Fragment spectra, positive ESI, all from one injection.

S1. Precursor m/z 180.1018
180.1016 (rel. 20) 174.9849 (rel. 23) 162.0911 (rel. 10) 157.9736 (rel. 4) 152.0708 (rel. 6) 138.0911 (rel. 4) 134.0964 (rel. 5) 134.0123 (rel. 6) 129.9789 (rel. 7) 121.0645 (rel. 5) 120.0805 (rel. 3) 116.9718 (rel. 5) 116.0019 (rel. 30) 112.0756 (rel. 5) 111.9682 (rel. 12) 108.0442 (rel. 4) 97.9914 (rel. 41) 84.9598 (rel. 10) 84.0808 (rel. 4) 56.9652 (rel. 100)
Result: Ion C10H14NO2+, likely [M+H]+ of C10H13NO2; structure open. Some main peaks are unassigned, so the spectrum may be mixed. RT = 6.2 min

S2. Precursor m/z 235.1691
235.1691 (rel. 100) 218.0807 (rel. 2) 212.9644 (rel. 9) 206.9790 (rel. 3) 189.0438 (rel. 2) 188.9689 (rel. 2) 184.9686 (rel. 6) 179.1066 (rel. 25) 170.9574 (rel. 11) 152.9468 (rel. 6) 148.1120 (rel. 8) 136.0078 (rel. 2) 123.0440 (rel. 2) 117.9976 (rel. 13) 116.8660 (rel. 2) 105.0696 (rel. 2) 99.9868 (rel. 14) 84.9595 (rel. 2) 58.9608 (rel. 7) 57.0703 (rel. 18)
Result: Ion formula C15H23O2+; adduct and structure open. RT = 6.2 min

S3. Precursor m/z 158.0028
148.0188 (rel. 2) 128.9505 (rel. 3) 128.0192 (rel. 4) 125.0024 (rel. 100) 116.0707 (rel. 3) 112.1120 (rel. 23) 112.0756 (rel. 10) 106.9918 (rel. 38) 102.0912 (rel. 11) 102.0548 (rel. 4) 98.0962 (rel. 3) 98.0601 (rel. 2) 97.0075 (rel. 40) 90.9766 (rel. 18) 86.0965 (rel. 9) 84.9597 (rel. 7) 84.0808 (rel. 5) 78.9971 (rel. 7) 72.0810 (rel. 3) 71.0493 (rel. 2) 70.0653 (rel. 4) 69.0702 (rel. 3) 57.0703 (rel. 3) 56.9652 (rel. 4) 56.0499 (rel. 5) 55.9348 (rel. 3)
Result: Formula: undetermined. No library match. RT = 6.2 min

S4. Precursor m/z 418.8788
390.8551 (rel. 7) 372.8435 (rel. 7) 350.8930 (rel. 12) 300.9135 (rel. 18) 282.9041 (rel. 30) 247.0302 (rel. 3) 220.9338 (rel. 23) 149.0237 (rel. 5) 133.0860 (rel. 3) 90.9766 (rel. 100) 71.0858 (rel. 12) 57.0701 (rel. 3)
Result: Reads as inorganic or metal-containing ion. Confidence 0.80. RT = 6.2 min

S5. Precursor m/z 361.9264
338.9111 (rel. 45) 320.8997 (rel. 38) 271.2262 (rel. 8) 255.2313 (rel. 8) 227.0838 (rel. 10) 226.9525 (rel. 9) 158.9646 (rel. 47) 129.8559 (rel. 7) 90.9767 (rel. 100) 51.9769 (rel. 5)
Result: Reads as inorganic or metal-containing ion. Confidence 0.80. RT = 6.2 min

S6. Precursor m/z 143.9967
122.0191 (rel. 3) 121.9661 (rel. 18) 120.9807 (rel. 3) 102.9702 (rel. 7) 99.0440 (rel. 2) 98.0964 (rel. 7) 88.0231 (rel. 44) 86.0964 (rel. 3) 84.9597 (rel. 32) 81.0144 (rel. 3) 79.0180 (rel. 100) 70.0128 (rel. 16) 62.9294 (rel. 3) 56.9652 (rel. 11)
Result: Reads as inorganic or metal-containing ion. A better scan would help confirm this. Confidence 0.78. RT = 6.3 min

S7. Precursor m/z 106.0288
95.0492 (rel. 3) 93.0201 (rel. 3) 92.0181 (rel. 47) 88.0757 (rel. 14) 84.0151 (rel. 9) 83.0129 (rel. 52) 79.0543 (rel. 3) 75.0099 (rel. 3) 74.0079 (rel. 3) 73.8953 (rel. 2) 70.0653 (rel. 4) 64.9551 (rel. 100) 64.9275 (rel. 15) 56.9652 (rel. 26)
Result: Formula: undetermined. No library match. RT = 6.3 min

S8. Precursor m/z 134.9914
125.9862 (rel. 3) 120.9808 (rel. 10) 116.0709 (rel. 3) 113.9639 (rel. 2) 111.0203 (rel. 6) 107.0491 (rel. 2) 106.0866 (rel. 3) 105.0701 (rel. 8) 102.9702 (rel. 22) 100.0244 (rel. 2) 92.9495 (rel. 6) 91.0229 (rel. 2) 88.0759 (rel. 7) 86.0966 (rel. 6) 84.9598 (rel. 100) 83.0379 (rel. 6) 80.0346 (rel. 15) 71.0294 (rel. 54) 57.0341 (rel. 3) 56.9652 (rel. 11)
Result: Reads as inorganic or metal-containing ion. A better scan would help confirm this. Confidence 0.78. RT = 6.3 min

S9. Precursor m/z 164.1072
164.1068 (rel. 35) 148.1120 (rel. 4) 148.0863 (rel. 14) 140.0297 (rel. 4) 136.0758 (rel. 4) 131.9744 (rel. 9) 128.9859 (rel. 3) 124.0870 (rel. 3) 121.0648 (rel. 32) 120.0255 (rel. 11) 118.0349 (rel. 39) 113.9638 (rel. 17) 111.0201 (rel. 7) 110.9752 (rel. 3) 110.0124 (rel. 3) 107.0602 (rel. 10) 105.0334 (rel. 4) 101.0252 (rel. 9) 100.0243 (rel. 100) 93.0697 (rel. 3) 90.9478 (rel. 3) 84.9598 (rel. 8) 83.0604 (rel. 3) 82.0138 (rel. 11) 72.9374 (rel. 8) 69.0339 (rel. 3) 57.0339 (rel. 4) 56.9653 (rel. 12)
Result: Best ion formula, uncertain: C10H14NO+. A better scan would help confirm this. Some main peaks are unassigned, so the spectrum may be mixed. RT = 6.3 min

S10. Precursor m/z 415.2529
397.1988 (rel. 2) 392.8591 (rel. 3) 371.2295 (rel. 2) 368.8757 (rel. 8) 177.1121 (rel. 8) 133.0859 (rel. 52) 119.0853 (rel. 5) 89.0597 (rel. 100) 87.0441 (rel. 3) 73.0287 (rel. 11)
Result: Tentatively Nonaethylene glycol, OCCOCCOCCOCCOCCOCCOCCOCCOCCO (C18H38O10, [M+H]+). Likely class: Organooxygen compounds. Confidence 0.60. RT = 6.3 min.
Chance of each structure for C18H38O10 [M+H]+: Nonaethylene glycol, OCCOCCOCCOCCOCCOCCOCCOCCOCCO: 0.60; other: 0.40
Peaks: 177.1121: C8H17O4+; 133.0859: C6H13O3+; 119.0853: C9H11+; 89.0597: C4H9O2+; 73.0287: C3H5O2+

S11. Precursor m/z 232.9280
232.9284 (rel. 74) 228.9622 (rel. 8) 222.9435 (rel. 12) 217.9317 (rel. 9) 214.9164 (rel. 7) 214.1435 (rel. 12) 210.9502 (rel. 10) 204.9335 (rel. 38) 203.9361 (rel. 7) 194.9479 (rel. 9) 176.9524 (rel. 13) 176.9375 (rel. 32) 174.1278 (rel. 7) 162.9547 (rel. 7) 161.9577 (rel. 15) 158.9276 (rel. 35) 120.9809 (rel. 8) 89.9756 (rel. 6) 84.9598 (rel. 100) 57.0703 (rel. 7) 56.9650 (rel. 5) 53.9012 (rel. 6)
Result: Reads as inorganic or metal-containing ion. Confidence 0.80. RT = 6.3 min

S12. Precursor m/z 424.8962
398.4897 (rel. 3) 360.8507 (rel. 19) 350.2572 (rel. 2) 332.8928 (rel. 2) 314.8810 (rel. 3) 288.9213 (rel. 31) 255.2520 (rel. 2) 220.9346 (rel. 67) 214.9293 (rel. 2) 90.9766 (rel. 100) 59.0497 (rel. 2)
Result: Reads as inorganic or metal-containing ion. A better scan would help confirm this. Confidence 0.78. RT = 6.3 min

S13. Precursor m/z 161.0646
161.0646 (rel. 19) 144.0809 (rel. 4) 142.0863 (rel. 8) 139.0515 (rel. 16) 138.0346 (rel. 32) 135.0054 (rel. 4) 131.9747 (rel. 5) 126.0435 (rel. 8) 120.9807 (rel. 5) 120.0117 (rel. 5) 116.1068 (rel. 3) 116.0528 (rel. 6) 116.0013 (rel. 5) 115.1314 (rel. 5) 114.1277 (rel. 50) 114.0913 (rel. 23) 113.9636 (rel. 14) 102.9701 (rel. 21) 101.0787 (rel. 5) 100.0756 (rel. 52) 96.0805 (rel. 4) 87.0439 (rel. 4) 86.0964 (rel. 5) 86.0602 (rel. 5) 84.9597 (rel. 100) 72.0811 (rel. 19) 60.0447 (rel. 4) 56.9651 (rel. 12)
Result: Formula: undetermined. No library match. RT = 6.4 min

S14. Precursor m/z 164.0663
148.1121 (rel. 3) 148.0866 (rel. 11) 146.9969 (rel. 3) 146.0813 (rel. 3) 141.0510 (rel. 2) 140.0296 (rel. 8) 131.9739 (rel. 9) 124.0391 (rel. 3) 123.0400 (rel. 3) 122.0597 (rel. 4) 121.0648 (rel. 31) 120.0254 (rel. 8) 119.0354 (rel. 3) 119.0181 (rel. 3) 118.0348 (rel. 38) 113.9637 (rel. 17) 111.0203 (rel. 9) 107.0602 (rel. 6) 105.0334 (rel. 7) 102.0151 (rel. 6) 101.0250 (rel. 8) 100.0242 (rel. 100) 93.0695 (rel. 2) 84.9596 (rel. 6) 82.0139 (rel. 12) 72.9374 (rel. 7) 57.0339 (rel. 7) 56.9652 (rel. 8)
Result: Formula: undetermined. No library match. RT = 6.4 min

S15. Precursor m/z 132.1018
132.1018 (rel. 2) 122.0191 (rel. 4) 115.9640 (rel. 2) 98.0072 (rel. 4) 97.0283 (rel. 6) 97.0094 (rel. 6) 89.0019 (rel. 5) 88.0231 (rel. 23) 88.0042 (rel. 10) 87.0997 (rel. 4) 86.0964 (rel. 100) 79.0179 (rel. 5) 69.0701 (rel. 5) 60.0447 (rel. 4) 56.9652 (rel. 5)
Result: Tentatively Leucine, CC(C)CC(N)C(=O)O or a related isomer (C6H13NO2, [M+H]+). Confidence 0.50. RT = 6.4 min.
Chance of each structure for C6H13NO2 [M+H]+: Leucine, CC(C)CC(N)C(=O)O: 0.50; Isoleucine, CCC(C)C(N)C(=O)O: 0.08; Norleucine, CCCCC(N)C(=O)O: 0.03; other: 0.39
Peaks: 132.1018: C6H14NO2+ precursor; 86.0964: C5H12N+; 69.0701: C5H9+

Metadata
Mass spectrometer: Q Exactive
Study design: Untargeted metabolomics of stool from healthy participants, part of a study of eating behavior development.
Method: C18 RP-UHPLC, Q Exactive, positive mode
Run type: blank
Study: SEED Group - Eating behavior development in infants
Keywords: Metabolomics
Repository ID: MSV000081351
